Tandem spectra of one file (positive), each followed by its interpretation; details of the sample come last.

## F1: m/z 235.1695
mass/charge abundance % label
57.0343     20          C3H5O+
57.0707     20          C4H9+
69.0707     5           C5H9+
81.0703     6           C6H9+
86.9519     4
93.0705     9           C7H9+
95.0862     13          C7H11+
105.0705    8           C8H9+
107.0860    9           C8H11+
109.1019    5           C8H13+
119.0859    19          C9H11+
121.1015    34          C9H13+
128.0946    5
133.1017    14          C10H13+
135.1170    10          C10H15+
139.0757    4           C8H11O2+
147.1170    9           C11H15+
149.0959    12          C10H13O+
149.1334    4           C11H17+
159.0675    4
161.1334    11          C12H17+
163.1126    8           C11H15O+
165.0910    6           C10H13O2+
167.0703    5
175.1117    6           C12H15O+
175.1482    5           C13H19+
179.0896    4
179.1068    14          C11H15O2+
179.1430    33          C12H19O+
189.1642    34          C14H21+
208.1698    9
217.1222    6
217.1593    14          C15H21O+
218.0694    14
230.7525    4
235.1692    100         C15H23O2+ precursor
Annotation: Ion C15H23O2+, likely [M+H]+ of C15H22O2; structure open. Confidence 0.86. Retention time: 530 s.

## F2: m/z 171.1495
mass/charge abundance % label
55.0550     9           C4H7+
72.0451     83          C3H6NO+
83.0862     21          C6H11+
88.9531     3
89.0715     100         C3H9N2O+
89.9068     2
89.9405     12
107.9509    8
125.9612    7
129.9518    2
130.9665    13
143.0859    6
148.9440    2
148.9771    31
156.0939    7
171.1494    80          C9H19N2O+ precursor
Annotation: Ion C9H19N2O+, likely [M+H]+ of C9H18N2O; structure open. Confidence 0.88. Retention time: 537 s.
Structure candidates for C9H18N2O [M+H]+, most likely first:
  3-Cyclohexyl-1,1-dimethylurea, CN(C)C(=O)NC1CCCCC1 (49%)
  other (51%)

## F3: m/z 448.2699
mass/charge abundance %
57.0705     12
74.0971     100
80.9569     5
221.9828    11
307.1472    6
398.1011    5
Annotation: Small ions: 74.0971 C4H12N+, 57.0705 C4H9+. Retention time: 540 s.

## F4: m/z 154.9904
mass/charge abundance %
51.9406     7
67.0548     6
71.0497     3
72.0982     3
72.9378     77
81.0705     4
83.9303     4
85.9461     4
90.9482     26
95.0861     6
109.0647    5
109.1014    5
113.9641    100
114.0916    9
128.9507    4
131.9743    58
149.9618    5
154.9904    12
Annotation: Likely inorganic or metal-containing ion. Confidence 0.80. Retention time: 527 s.

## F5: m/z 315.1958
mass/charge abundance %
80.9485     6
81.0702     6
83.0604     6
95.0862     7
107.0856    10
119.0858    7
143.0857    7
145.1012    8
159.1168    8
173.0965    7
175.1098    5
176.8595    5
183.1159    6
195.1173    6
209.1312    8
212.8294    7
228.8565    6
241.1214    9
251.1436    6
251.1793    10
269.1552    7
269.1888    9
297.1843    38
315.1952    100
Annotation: Composition C20H27O3+; not identified further. Retention time: 531 s.

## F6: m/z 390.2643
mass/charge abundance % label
74.0971     100         C4H12N+
176.1158    6
216.0984    5
Annotation: Best ion formula, uncertain: C23H36NO4+. Confidence 0.76. Retention time: 539 s.

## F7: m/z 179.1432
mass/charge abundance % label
55.0550     1           C4H7+
55.9351     1
57.0343     1
57.0706     1           C4H9+
67.0548     2           C5H7+
69.0341     2           C4H5O+
69.0707     6           C5H9+
79.0547     1           C6H7+
81.0705     9           C6H9+
83.0498     2           C5H7O+
83.0861     2           C6H11+
85.0654     1
93.0703     2           C7H9+
95.0490     1
95.0861     12          C7H11+
96.8969     2
105.0703    4           C8H9+
107.0858    2           C8H11+
109.0652    22          C7H9O+
109.1014    2           C8H13+
119.0859    6           C9H11+
121.1011    2           C9H13+
123.0808    8           C8H11O+
128.9513    2
133.1017    3           C10H13+
135.1170    2           C10H15+
137.0963    3           C9H13O+
137.1326    1           C10H17+
137.9229    3
146.9612    2
155.9335    5
161.0961    1
161.1329    4           C12H17+
164.0836    3
173.9444    1
179.1432    100         C12H19O+ precursor
Annotation: Ion C12H19O+, likely [M+H]+ of C12H18O; structure open. Confidence 0.84. Retention time: 525 s.

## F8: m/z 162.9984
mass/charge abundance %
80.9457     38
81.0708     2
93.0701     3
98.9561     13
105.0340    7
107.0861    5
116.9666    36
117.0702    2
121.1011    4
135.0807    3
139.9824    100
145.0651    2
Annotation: Likely inorganic or metal-containing ion. Confidence 0.80. Retention time: 536 s.

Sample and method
Source given for the study: environmental samples
Mass spectrometer: Q Exactive HF
Study design: Dissolved organic matter extracted from seawater by PPL solid-phase extraction was profiled by untargeted LC-MS/MS in positive mode. Samples include ocean casts and shipboard incubation experiments (E1-E3) with time zero and final or later time points.
Preparation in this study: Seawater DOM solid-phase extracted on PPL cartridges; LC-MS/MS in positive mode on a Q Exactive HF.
Material: seawater dissolved organic matter
Method: LC-MS/MS positive mode, Q Exactive HF
Setting: incubation experiment E2
Extract: PPL solid-phase extraction
Study: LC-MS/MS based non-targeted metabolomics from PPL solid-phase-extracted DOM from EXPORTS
Keywords: DOM, LC-MS/MS
